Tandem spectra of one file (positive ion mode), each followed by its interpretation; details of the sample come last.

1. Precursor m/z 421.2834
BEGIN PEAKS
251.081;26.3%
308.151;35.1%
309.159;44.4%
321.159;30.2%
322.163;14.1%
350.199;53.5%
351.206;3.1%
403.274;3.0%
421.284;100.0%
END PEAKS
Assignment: [M+H]+ of C27H36N2O2; a weak lead is 1-(2-ethylhexylamino)-4-(pentylamino)anthracene-9,10-dione, CCCCCNc1ccc(NCC(CC)CCCC)c2c1C(=O)c1ccccc1C2=O or something close to it. Retention time: 2463 s.
Assigned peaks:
- m/z 251.081 C15H11N2O2+ (loss of C12H26)
- m/z 308.151 C19H20N2O2+•
- m/z 309.159 C19H21N2O2+ (loss of C8H16)
- m/z 321.159 C20H21N2O2+ (loss of C7H16)
- m/z 350.199 C22H26N2O2+•
- m/z 351.206 C22H27N2O2+ (loss of C5H10)
- m/z 403.274 C27H35N2O+ (loss of H2O)
- m/z 421.284 C27H37N2O2+ precursor
Possible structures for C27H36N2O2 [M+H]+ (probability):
- 14% CCCCCCCCNc1ccc(NCCCCC)c2c1C(=O)c1ccccc1C2=O (in silico)
- 6% 1-(2-ethylhexylamino)-4-(pentylamino)anthracene-9,10-dione, CCCCCNc1ccc(NCC(CC)CCCC)c2c1C(=O)c1ccccc1C2=O
- 4% CCCCC(CC)CNc1ccc(NCCC(C)C)c2c1C(=O)c1ccccc1C2=O
- 76% other

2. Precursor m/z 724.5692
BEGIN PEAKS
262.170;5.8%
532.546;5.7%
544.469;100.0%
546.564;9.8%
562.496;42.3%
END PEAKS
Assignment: Tentatively the lipid HexCer 36:3;O2 (C42H77NO8, [M+H]+). A better scan would help confirm this. Retention time: 2474 s.
Assigned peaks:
- m/z 532.546 C36H70NO+ (loss of C6H8O7)
- m/z 562.496 C39H64NO+ (loss of C3H14O7)

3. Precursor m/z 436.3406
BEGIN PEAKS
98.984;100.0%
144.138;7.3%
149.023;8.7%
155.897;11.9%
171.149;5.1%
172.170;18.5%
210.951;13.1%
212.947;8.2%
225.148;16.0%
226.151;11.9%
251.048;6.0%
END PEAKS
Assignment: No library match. No formula scored well. Low-mass fragments fit 172.170 C10H22NO+, 171.149 C9H19N2O+, 144.138 C8H18NO+. Retention time: 2481 s.

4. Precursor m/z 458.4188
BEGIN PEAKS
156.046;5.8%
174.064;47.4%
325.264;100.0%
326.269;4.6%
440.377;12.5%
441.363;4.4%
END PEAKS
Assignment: Ion formula C27H56NO4+; adduct and structure open. A better scan would help confirm this. Some main peaks are unassigned, so the spectrum may be mixed. Retention time: 2484 s.

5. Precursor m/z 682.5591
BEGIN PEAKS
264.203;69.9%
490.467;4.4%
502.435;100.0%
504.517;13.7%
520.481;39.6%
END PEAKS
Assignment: Ion formula C40H76NO7+; adduct and structure open. A better scan would help confirm this. Retention time: 2486 s.

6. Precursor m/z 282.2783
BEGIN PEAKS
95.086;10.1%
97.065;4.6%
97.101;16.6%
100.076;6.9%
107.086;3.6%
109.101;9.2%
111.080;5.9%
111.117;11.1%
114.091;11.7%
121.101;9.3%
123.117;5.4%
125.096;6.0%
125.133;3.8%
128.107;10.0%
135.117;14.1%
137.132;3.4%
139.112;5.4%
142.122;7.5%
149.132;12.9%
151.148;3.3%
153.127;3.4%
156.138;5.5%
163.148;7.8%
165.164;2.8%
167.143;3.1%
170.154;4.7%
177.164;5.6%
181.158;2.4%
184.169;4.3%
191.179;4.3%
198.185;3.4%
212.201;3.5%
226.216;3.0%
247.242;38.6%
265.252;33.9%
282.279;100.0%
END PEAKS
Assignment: Tentatively the lipid FA 18:1 amide (C18H35NO, [M+H]+). Retention time: 2487 s.
Assigned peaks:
- m/z 95.086 C7H11+ (loss of C11H25NO)
- m/z 97.065 C6H9O+ (loss of C12H27N)
- m/z 97.101 C7H13+ (loss of C11H23NO)
- m/z 100.076 C5H10NO+ (loss of C13H26)
- m/z 107.086 C8H11+ (loss of C10H25NO)
- m/z 109.101 C8H13+ (loss of C10H23NO)
- m/z 111.080 C7H11O+ (loss of C11H25N)
- m/z 111.117 C8H15+ (loss of C10H21NO)
- m/z 114.091 C6H12NO+ (loss of C12H24)
- m/z 121.101 C9H13+ (loss of C9H23NO)
- m/z 123.117 C9H15+ (loss of C9H21NO)
- m/z 125.096 C8H13O+ (loss of C10H23N)
- m/z 125.133 C9H17+ (loss of C9H19NO)
- m/z 128.107 C7H14NO+ (loss of C11H22)
- m/z 135.117 C10H15+ (loss of C8H21NO)
- m/z 137.132 C10H17+ (loss of C8H19NO)
- m/z 139.112 C9H15O+ (loss of C9H21N)
- m/z 142.122 C8H16NO+ (loss of C10H20)
- m/z 149.132 C11H17+ (loss of C7H19NO)
- m/z 151.148 C11H19+ (loss of C7H17NO)
- m/z 153.127 C10H17O+ (loss of C8H19N)
- m/z 156.138 C9H18NO+ (loss of C9H18)
- m/z 165.164 C12H21+ (loss of C6H15NO)
- m/z 167.143 C11H19O+ (loss of C7H17N)
- m/z 170.154 C10H20NO+ (loss of C8H16)
- m/z 181.158 C12H21O+ (loss of C6H15N)
- m/z 184.169 C11H22NO+ (loss of C7H14)
- m/z 198.185 C12H24NO+ (loss of C6H12)
- m/z 212.201 C13H26NO+ (loss of C5H10)
- m/z 226.216 C14H28NO+ (loss of C4H8)
- m/z 247.242 C18H31+ (loss of H2O + NH3)
- m/z 265.252 C18H33O+ (loss of NH3)
- m/z 282.279 C18H36NO+ precursor

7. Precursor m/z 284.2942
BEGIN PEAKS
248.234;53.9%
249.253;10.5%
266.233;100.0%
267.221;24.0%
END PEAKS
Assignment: Best ion formula, uncertain: C18H38NO+. A better scan would help confirm this. Some main peaks are unassigned, so the spectrum may be mixed. Retention time: 2488 s.

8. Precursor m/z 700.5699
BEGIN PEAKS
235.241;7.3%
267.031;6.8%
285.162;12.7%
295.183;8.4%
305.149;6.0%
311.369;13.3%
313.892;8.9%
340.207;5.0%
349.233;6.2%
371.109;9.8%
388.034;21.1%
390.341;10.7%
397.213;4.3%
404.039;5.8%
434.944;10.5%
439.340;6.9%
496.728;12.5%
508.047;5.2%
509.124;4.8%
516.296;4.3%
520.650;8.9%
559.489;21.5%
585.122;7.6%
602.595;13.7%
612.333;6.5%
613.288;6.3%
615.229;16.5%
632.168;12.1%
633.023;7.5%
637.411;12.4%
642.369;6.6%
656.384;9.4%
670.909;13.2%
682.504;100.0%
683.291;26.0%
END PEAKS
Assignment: Ion formula C40H78NO8+; adduct and structure open. A better scan would help confirm this. Some main peaks are unassigned, so the spectrum may be mixed. Retention time: 2502 s.

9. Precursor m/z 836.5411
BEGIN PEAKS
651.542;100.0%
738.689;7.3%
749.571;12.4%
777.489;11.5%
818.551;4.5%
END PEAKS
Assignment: Best ion formula, uncertain: C46H79NO10P+. Retention time: 2506 s.

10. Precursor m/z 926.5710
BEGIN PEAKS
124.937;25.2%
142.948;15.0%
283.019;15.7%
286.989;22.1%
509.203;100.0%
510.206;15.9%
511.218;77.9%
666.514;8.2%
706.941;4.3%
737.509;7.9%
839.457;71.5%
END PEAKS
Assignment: Best ion formula, uncertain: C49H85NO13P+. Another ion of the same compound would help confirm this. Retention time: 2507 s.

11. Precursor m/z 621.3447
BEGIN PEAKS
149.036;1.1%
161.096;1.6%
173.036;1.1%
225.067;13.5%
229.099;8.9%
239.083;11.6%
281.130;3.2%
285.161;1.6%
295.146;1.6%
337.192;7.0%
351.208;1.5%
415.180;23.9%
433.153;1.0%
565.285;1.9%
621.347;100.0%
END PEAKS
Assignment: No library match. Formula candidates: C34H55O6P2+ (92% of fragment height). If right, neutral C34H54O6P2, [M+H]+. If C34H55O6P2+: assigned ions: 565.285 C30H47O6P2+, 415.180 C20H33O5P2+, 351.208 C20H32O3P+, 337.192 C19H30O3P+, 295.146 C16H24O3P+, 285.161 C15H26O3P+, 281.130 C15H22O3P+, 239.083 C12H16O3P+, 229.099 C11H18O3P+, 225.067 C11H14O3P+, 173.036 C7H10O3P+, 161.096 C11H13O+, 149.036 C5H10O3P+. Retention time: 2519 s.

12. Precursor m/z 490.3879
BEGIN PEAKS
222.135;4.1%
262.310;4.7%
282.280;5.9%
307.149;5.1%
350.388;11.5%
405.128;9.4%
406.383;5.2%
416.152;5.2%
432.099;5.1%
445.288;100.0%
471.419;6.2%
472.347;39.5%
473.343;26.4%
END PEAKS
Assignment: Best ion formula, uncertain: C30H52NO4+. Some main peaks are unassigned, so the spectrum may be mixed. Retention time: 2525 s.

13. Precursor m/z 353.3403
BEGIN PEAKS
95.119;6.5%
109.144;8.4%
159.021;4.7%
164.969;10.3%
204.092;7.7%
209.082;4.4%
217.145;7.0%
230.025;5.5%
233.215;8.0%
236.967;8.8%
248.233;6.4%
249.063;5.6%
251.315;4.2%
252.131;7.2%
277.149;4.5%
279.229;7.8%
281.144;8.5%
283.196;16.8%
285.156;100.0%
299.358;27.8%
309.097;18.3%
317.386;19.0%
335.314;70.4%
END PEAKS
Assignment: Ion formula C23H45O2+; adduct and structure open. A better scan would help confirm this. Some main peaks are unassigned, so the spectrum may be mixed. Retention time: 2531 s.

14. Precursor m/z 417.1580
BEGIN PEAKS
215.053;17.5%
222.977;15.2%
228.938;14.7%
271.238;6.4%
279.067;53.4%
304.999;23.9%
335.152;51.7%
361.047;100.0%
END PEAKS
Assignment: Best ion formula, uncertain: C19H31O6P2+. A better scan would help confirm this. Some main peaks are unassigned, so the spectrum may be mixed. Retention time: 2536 s.

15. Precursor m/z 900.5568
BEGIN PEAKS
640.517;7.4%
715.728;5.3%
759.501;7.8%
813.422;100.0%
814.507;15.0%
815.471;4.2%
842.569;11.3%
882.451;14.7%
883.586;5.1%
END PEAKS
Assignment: Ion formula C47H83NO13P+; adduct and structure open. Another ion of the same compound would help confirm this. Some main peaks are unassigned, so the spectrum may be mixed. Retention time: 2537 s.

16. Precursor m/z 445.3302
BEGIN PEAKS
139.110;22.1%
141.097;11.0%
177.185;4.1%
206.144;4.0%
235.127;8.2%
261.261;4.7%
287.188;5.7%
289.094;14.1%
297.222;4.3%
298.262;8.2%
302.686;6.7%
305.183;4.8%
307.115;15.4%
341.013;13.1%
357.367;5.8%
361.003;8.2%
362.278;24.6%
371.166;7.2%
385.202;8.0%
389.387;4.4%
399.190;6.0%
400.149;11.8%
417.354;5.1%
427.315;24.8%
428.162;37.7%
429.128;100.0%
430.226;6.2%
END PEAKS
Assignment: Best ion formula, uncertain: C28H45O4+. Some main peaks are unassigned, so the spectrum may be mixed. Retention time: 2539 s.

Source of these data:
Source: Mus musculus
Mass spectrometer: LTQ Orbitrap Velos
Preparation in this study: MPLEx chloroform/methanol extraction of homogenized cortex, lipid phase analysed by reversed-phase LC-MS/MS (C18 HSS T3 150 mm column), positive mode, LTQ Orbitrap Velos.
Material: brain cortex
Time: 1 days
Extract: MPLEx chloroform/methanol, lipid phase
Strain: C57BL/6J
Method: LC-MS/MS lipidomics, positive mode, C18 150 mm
Treatment: mock (PBS)
Title: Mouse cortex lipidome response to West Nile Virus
